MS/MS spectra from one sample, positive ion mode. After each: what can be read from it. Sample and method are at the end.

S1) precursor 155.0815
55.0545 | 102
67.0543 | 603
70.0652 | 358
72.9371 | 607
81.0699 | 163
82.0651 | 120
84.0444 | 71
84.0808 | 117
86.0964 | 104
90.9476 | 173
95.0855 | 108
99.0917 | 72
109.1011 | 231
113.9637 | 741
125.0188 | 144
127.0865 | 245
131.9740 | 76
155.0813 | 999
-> Tentative composition C7H11N2O2+. Retention time: 0.9 min.

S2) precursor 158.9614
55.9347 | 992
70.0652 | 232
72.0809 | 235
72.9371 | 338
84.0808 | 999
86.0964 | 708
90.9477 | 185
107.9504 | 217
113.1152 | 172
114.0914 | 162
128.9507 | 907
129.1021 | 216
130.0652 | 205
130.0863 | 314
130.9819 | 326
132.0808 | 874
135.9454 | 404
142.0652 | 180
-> Probably not a sample metabolite as such: iron adduct ion, FeC3H5NO3+. This scan alone may not settle the call. Retention time: 0.7 min.

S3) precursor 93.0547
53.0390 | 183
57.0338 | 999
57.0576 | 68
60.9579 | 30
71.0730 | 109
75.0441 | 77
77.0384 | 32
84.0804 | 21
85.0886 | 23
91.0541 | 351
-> [M+H]+ of C3H8O3, probably Glycerol, OCC(O)CO. Likely class: Organooxygen compounds. Retention time: 0.8 min.
Fragment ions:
m/z 57.0338 C3H5O+ (2 H2O lost)
m/z 75.0441 C3H7O2+ (H2O lost)
Candidates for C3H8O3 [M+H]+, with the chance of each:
Glycerol, OCC(O)CO 0.79
none of these 0.21

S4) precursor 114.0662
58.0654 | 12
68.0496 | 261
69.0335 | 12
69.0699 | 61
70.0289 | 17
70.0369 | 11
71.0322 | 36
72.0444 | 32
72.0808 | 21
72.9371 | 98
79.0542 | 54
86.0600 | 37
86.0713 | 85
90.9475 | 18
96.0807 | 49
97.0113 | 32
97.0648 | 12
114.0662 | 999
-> Ion formula C4H8N3O+; adduct and structure open. Retention time: 0.7 min.

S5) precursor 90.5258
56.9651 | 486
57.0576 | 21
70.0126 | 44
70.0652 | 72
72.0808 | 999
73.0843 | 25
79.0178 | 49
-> Unknown. Retention time: 0.8 min.

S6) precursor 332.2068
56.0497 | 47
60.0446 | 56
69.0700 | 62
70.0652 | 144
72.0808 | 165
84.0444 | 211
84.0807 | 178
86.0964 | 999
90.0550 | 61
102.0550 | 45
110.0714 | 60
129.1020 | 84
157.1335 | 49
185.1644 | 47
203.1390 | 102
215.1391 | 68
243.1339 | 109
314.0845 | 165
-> C16H30NO6+; most likely C16H29NO6 as [M+H]+. No structure assigned. This scan alone may not settle the call. Retention time: 1.0 min.
Fragment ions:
m/z 56.0497 C3H6N+
m/z 60.0446 C2H6NO+
m/z 69.0700 C5H9+
m/z 70.0652 C4H8N+
m/z 72.0808 C4H10N+
m/z 84.0444 C4H6NO+
m/z 84.0807 C5H10N+
m/z 86.0964 C5H12N+
m/z 90.0550 C3H8NO2+
m/z 102.0550 C4H8NO2+
Candidates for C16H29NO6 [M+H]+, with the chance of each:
3-hydroxyundecanoyl glutamic acid, CCCCCCCCC(O)CC(=O)NC(CCC(=O)O)C(=O)O (in silico) 0.12
none of these 0.88

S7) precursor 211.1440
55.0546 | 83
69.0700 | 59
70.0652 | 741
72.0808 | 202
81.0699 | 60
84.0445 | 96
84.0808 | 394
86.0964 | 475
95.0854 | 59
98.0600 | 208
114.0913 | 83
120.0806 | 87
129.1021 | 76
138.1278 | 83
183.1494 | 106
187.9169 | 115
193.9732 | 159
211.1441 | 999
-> Likely Cyclo(proline-leucine), CC(C)CC1NC(=O)C2CCCN2C1=O or a close isomer (C11H18N2O2, [M+H]+). Likely class: Carboxylic acids and derivatives. Retention time: 0.8 min.
Fragment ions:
m/z 55.0546 C4H7+ (C7H12N2O2 lost)
m/z 69.0700 C5H9+ (C6H10N2O2 lost)
m/z 70.0652 C4H8N+ (C7H11NO2 lost)
m/z 72.0808 C4H10N+ (C7H9NO2 lost)
m/z 81.0699 C6H9+ (C5H10N2O2 lost)
m/z 84.0445 C4H6NO+ (C7H13NO lost)
m/z 84.0808 C5H10N+ (C6H9NO2 lost)
m/z 86.0964 C5H12N+ (C6H7NO2 lost)
m/z 95.0854 C7H11+ (C4H8N2O2 lost)
m/z 98.0600 C5H8NO+ (C6H11NO lost)
m/z 114.0913 C6H12NO+ (C5H7NO lost)
m/z 120.0806 C8H10N+ (C3H9NO2 lost)
m/z 129.1021 C6H13N2O+ (C5H6O lost)
m/z 138.1278 C9H16N+ (C2H3NO2 lost)
m/z 183.1494 C10H19N2O+ (CO lost)
m/z 211.1441 precursor
Candidates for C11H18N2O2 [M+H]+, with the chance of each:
Cyclo(proline-leucine), CC(C)CC1NC(=O)C2CCCN2C1=O 0.35
none of these 0.65

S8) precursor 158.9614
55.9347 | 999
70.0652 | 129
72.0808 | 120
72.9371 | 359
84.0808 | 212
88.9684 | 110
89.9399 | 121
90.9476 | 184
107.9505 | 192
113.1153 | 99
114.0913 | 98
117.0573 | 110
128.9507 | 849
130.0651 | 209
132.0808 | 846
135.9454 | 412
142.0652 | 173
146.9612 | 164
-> Probably not a sample metabolite as such: iron adduct ion, FeC3H5NO3+. Retention time: 0.9 min.

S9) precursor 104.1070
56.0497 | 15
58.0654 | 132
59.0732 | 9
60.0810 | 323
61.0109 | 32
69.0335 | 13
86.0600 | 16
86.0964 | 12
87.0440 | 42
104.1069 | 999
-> [M]+ of C5H14NO; a weak lead is Choline, C[N+](C)(C)CCO or something close to it. Likely class: Organonitrogen compounds. Retention time: 0.8 min.
Fragment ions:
m/z 56.0497 C3H6N+ (C2H8O lost)
m/z 58.0654 C3H8N+ (C2H6O lost)
m/z 60.0810 C3H10N+ (C2H4O lost)
m/z 104.1069 precursor
Candidates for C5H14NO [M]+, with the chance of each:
Choline, C[N+](C)(C)CCO 0.47
none of these 0.53

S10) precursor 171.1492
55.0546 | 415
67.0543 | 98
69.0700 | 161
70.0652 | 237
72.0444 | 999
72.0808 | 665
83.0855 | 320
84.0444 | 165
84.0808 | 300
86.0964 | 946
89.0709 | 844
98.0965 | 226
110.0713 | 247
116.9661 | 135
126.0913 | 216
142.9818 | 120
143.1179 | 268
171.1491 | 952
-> C9H19N2O+; most likely C9H18N2O as [M+H]+. No structure assigned. Retention time: 0.9 min.
Fragment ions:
m/z 55.0546 C4H7+ (C5H12N2O lost)
m/z 67.0543 C5H7+ (C4H12N2O lost)
m/z 69.0700 C5H9+ (C4H10N2O lost)
m/z 70.0652 C4H8N+ (C5H11NO lost)
m/z 72.0444 C3H6NO+ (C6H13N lost)
m/z 72.0808 C4H10N+ (C5H9NO lost)
m/z 83.0855 C6H11+ (C3H8N2O lost)
m/z 84.0444 C4H6NO+ (C5H13N lost)
m/z 84.0808 C5H10N+ (C4H9NO lost)
m/z 86.0964 C5H12N+ (C4H7NO lost)
m/z 89.0709 C3H9N2O+ (C6H10 lost)
m/z 98.0965 C6H12N+ (C3H7NO lost)
m/z 126.0913 C7H12NO+ (C2H7N lost)
m/z 143.1179 C7H15N2O+ (C2H4 lost)
m/z 171.1491 precursor
Candidates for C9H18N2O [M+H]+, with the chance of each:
3-Cyclohexyl-1,1-dimethylurea, CN(C)C(=O)NC1CCCCC1 0.15
[(E)-hex-2-enyl] N,N-dimethylcarbamimidate, CCCC=CCOC(=N)N(C)C 0.04
none of these 0.81

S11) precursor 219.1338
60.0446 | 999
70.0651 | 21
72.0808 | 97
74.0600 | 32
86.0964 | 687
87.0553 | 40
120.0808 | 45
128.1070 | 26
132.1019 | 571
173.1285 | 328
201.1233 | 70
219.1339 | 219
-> C9H19N2O4+; most likely C9H18N2O4 as [M+H]+. No structure assigned. Likely class: Carboxylic acids and derivatives. Retention time: 0.8 min.
Fragment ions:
m/z 60.0446 C2H6NO+ (C7H13NO3 lost)
m/z 72.0808 C4H10N+ (C5H9NO4 lost)
m/z 86.0964 C5H12N+ (C4H7NO4 lost)
m/z 87.0553 C3H7N2O+ (C6H12O3 lost)
m/z 120.0808 C8H10N+ (CH9NO4 lost)
m/z 132.1019 C6H14NO2+ (C3H5NO2 lost)
m/z 173.1285 C8H17N2O2+ (CH2O2 lost)
m/z 201.1233 C9H17N2O3+ (H2O lost)
m/z 219.1339 precursor
Candidates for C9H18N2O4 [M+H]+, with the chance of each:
Serylleucine, CC(C)CC(NC(=O)C(N)CO)C(=O)O 0.30
Ser-Ile, CCC(C)C(NC(=O)C(N)CO)C(=O)O 0.13
none of these 0.57

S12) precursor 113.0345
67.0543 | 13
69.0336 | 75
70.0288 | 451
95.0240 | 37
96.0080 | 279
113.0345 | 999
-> [M+H]+ of C4H4N2O2; a weak lead is Uracil, O=c1cc[nH]c(=O)[nH]1 or something close to it. Likely class: Diazines. Retention time: 0.7 min.
Fragment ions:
m/z 70.0288 C3H4NO+ (HNCO lost)
m/z 95.0240 C4H3N2O+ (H2O lost)
m/z 96.0080 C4H2NO2+ (NH3 lost)
m/z 113.0345 precursor
Candidates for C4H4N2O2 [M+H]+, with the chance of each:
Uracil, O=c1cc[nH]c(=O)[nH]1 0.40
none of these 0.60

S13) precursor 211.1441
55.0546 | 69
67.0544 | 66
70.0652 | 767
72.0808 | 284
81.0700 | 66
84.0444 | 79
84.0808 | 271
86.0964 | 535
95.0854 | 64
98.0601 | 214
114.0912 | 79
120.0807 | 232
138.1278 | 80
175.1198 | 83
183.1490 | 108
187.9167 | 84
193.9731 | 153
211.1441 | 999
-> Likely Cyclo(proline-leucine), CC(C)CC1NC(=O)C2CCCN2C1=O or a close isomer (C11H18N2O2, [M+H]+). Likely class: Carboxylic acids and derivatives. Retention time: 0.9 min.
Fragment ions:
m/z 55.0546 C4H7+ (C7H12N2O2 lost)
m/z 67.0544 C5H7+ (C6H12N2O2 lost)
m/z 70.0652 C4H8N+ (C7H11NO2 lost)
m/z 72.0808 C4H10N+ (C7H9NO2 lost)
m/z 81.0700 C6H9+ (C5H10N2O2 lost)
m/z 84.0444 C4H6NO+ (C7H13NO lost)
m/z 84.0808 C5H10N+ (C6H9NO2 lost)
m/z 86.0964 C5H12N+ (C6H7NO2 lost)
m/z 95.0854 C7H11+ (C4H8N2O2 lost)
m/z 98.0601 C5H8NO+ (C6H11NO lost)
m/z 114.0912 C6H12NO+ (C5H7NO lost)
m/z 120.0807 C8H10N+ (C3H9NO2 lost)
m/z 138.1278 C9H16N+ (C2H3NO2 lost)
m/z 183.1490 C10H19N2O+ (CO lost)
m/z 211.1441 precursor
Candidates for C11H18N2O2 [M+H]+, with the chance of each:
Cyclo(proline-leucine), CC(C)CC1NC(=O)C2CCCN2C1=O 0.35
none of these 0.65

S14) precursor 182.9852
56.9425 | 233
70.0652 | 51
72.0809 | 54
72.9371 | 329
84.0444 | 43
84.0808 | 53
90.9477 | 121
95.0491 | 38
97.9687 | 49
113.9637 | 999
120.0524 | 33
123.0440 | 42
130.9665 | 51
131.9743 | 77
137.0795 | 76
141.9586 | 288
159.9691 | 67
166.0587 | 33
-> Reads as inorganic or metal-containing ion. Retention time: 0.8 min.

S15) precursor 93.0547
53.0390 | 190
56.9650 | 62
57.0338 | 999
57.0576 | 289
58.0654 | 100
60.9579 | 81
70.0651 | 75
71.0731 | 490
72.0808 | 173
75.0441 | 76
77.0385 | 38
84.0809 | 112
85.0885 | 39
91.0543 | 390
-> Losses from the precursor: 2 H2O to 57.0338. Low-mass fragments fit 75.0441 C3H7O2+, 70.0651 C4H8N+, 58.0654 C3H8N+. Retention time: 1.0 min.

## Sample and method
Organism: Mus musculus
MS platform: Q Exactive
Distance from anus: 10 cm
Setting: ileum
Time: 12 days post infection
Treatment: Trypanosoma cruzi infection
Health: Chagas disease
Method: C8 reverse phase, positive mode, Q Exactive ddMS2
Material: small intestine tissue
Data set: Mice GIMap Small-Intestine Positive
Repository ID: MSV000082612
